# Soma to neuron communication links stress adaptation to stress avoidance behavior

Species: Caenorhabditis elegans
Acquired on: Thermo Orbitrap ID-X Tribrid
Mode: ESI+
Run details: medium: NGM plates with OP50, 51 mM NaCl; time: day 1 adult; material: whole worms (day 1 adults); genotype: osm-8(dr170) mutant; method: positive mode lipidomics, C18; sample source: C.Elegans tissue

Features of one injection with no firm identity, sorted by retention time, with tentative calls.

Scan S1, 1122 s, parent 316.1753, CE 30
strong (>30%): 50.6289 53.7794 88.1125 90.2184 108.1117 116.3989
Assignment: Tentative composition C15H26NO6+. Another ion of the same compound would help confirm this. Much of the strong signal is not assigned to this ion. The spectrum may be mixed.

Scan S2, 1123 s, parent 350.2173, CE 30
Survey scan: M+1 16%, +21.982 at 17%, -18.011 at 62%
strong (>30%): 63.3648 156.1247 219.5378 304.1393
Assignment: The ion is C16H32NO7+. A better scan would help confirm this. Much of the strong signal is not assigned to this ion.

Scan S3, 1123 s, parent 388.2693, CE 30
strong (>30%): 88.1120 [C5H14N+]
medium (5-30%): 51.4411 59.0604 80.5777 143.9948
Assignment: Tentative composition C20H38NO6+. A better scan would help confirm this. The spectrum may be mixed.

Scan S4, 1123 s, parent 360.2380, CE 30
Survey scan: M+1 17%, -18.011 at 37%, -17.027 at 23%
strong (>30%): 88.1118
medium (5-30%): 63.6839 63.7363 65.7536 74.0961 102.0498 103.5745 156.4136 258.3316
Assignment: Tentative composition C18H34NO6+. A better scan would help confirm this. Much of the strong signal is not assigned to this ion.

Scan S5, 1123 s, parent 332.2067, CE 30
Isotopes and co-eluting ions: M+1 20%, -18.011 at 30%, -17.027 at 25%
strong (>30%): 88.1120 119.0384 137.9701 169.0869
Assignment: The ion is C16H30NO6+. Another ion of the same compound would help confirm this.

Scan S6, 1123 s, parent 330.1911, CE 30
strong (>30%): 63.4606 66.6712 74.0967 [C4H12N+] 88.1118 [C5H14N+] 96.4520
Assignment: Tentative composition C16H28NO6+. The spectrum may be mixed.
Chance of each structure for C16H27NO6 [M+H]+: Gabapentin enacarbil, CC(OC(=O)NCC1(CC(=O)O)CCCCC1)OC(=O)C(C)C, p=0.30; something else, p=0.70

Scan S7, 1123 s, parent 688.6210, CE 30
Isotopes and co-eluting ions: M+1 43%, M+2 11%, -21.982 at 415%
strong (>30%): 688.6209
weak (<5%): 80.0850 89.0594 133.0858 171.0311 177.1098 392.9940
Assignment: Tentatively the lipid Cer 42:1;O3 (C42H83NO4, [M+Na]+).

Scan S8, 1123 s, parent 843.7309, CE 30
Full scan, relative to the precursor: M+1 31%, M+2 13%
strong (>30%): 184.0732 [C5H15NO4P+]
medium (5-30%): 150.1743
weak (<5%): 164.8304 717.8822
Assignment: Probably SM 44:1;O2, C49H99N2O6P, as [M+H]+.

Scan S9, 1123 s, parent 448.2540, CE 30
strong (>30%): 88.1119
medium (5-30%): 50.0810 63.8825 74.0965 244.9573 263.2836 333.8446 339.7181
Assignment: By mass alone: 88.1119 C5H14N+, 74.0965 C4H12N+. The spectrum may be mixed.

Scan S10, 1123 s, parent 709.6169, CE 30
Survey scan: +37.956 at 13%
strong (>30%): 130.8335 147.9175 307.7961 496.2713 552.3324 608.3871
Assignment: Tentative composition C43H82NO6+. What was isolated is the M+1 isotope of that ion.

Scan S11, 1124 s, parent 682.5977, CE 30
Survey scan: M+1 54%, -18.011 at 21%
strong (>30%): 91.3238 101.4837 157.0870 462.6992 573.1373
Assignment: Tentative composition C41H80NO6+. A better scan would help confirm this. Much of the strong signal is not assigned to this ion.

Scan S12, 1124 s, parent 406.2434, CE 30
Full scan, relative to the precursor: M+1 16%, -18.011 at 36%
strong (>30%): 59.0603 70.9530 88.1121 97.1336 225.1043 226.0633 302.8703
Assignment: Tentative composition C19H36NO8+. Another ion of the same compound would help confirm this. Much of the strong signal is not assigned to this ion.

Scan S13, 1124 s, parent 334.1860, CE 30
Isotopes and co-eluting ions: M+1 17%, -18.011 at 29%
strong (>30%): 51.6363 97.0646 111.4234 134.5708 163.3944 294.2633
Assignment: The ion is C15H28NO7+. A better scan would help confirm this. Much of the strong signal is not assigned to this ion.

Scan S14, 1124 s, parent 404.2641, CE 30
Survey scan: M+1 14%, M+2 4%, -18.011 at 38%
strong (>30%): 88.1119 [C5H14N+]
medium (5-30%): 59.0602 102.1277 [C6H16N+] 201.9468
Assignment: Tentative composition C20H38NO7+. A better scan would help confirm this.

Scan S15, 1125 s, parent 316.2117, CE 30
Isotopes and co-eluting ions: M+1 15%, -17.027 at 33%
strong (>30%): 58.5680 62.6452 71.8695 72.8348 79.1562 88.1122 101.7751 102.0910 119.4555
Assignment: Tentative composition C16H30NO5+. A better scan would help confirm this. Much of the strong signal is not assigned to this ion.

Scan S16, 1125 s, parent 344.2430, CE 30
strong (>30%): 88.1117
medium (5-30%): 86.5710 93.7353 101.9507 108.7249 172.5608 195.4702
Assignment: Tentative composition C18H34NO5+. A better scan would help confirm this. Much of the strong signal is not assigned to this ion. The spectrum may be mixed.

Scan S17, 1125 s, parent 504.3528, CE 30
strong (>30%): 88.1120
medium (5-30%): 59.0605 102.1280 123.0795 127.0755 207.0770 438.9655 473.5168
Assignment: By mass alone: 127.0755 C7H11O2+, 102.1280 C6H16N+, 88.1120 C5H14N+, 59.0605 C2H7N2+. The spectrum may be mixed.

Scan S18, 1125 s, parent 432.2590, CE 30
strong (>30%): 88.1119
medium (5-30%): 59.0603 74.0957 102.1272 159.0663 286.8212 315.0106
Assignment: By mass alone: 159.0663 C8H7N4+, 102.1272 C6H16N+, 88.1119 C5H14N+, 59.0603 C2H7N2+. The spectrum may be mixed.

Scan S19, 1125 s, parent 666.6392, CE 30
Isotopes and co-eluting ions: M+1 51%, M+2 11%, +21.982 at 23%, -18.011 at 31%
strong (>30%): 250.2528 [C17H32N+]
medium (5-30%): 238.2528 [C16H32N+] 251.2569 268.2634 [C17H34NO+] 618.6187 [C41H80NO2+ (loss of CH4O2)] 630.6182 [C42H80NO2+ (loss of 2 H2O)]
weak (<5%): 398.4002 648.6293
Assignment: Probably Cer 42:1;O3, C42H83NO4, as [M+H]+.

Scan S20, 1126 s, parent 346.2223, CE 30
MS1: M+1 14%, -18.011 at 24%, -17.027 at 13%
strong (>30%): 59.0603 88.1121 [C5H14N+] 119.9651 153.0910 [C9H13O2+ (loss of C8H19NO4)]
Assignment: Tentative composition C17H32NO6+. A better scan would help confirm this.

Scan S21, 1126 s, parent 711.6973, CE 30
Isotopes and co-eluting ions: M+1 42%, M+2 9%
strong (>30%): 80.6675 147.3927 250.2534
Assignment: Tentative composition C44H91N2O4+. A better scan would help confirm this. Much of the strong signal is not assigned to this ion.

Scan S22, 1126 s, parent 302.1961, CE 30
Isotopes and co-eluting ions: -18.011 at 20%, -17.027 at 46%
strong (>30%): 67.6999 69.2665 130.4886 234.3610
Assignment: Tentative composition C15H28NO5+. A better scan would help confirm this. Much of the strong signal is not assigned to this ion.

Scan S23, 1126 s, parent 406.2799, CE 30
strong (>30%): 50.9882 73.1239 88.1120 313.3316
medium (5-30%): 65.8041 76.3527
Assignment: Tentative composition C20H40NO7+. A better scan would help confirm this. Much of the strong signal is not assigned to this ion. The spectrum may be mixed.

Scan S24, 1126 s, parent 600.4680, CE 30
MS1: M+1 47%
strong (>30%): 89.0596 [C4H9O2+] 133.0858 [C6H13O3+] 250.2530 [C17H32N+]
medium (5-30%): 88.1116 177.1136 [C11H15NO+•] 415.2548
Assignment: Tentative composition C30H66NO10+.

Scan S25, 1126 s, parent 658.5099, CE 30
strong (>30%): 89.0595 [C4H9O2+] 133.0855 [C6H13O3+] 177.1122 [C8H17O4+]
medium (5-30%): 128.8993 243.9629 443.9820
Assignment: Likely formula C33H68O11 ([M+NH4]+, ion C33H72NO11+). Class: Organooxygen compounds. The spectrum may be mixed.
Chance of each structure for C33H68O11 [M+NH4]+: C13-Alcohol-10-ethoxylate, CCCCCCCCCCCCCOCCOCCOCCOCCOCCOCCOCCOCCOCCOCCO, p=0.23; CCCCCCCCCCCC(C)OCCOCCOCCOCCOCCOCCOCCOCCOCCOCCO, p=0.20; CC(C)CCCCCCCCCCOCCOCCOCCOCCOCCOCCOCCOCCOCCOCCO, p=0.05; something else, p=0.52

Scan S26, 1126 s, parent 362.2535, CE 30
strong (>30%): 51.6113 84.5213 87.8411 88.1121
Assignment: Tentative composition C18H36NO6+. Another ion of the same compound would help confirm this. Much of the strong signal is not assigned to this ion. The spectrum may be mixed.

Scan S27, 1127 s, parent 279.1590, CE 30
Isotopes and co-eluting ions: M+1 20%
strong (>30%): 149.0231 [C8H5O3+ (loss of C8H18O)]
weak (<5%): 57.0697
Assignment: Tentatively MEHP, CCCCC(CC)COC(=O)c1ccccc1C(=O)O (C16H22O4, [M+H]+).
Chance of each structure for C16H22O4 [M+H]+: MEHP, CCCCC(CC)COC(=O)c1ccccc1C(=O)O, p=0.65; Octyl hydrogen phthalate, CCCCCCCCOC(=O)c1ccccc1C(=O)O, p=0.04; something else, p=0.31

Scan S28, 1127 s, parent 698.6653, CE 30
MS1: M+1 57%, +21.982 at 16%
strong (>30%): 268.2634 [C17H34NO+] 296.2950 [C19H38NO+] 662.6439 [C43H84NO3+ (loss of 2 H2O)] 680.6547 [C43H86NO4+ (loss of H2O)]
medium (5-30%): 250.2521 [C17H32N+] 251.2373 [C17H31O+] 278.2835 [C19H36N+] 279.2691 286.2738 [C17H36NO2+] 314.3059 644.6364 681.6600
weak (<5%): 266.2852 384.3855
Assignment: Likely formula C43H87NO5 ([M+H]+, ion C43H88NO5+). Class: Sphingolipids.

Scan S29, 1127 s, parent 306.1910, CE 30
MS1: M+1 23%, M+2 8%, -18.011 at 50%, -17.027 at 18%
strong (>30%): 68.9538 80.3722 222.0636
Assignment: Tentative composition C14H28NO6+. A better scan would help confirm this. Much of the strong signal is not assigned to this ion.
